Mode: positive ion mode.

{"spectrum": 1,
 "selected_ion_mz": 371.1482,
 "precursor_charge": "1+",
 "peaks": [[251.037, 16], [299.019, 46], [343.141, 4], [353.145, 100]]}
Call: Composition C21H23O6+; not identified further. A better scan would help confirm this. Some main peaks are unassigned, so the spectrum may be mixed. Observed at 3.6 min.

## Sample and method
Source given for the study: soil microbial community
MS platform: LTQ Orbitrap Velos Pro
Study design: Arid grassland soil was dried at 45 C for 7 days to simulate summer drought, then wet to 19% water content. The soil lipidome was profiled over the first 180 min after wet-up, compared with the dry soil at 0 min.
Time: 30 min after wet-up
Method: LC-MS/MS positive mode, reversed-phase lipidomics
Material: arid grassland soil
Treatment: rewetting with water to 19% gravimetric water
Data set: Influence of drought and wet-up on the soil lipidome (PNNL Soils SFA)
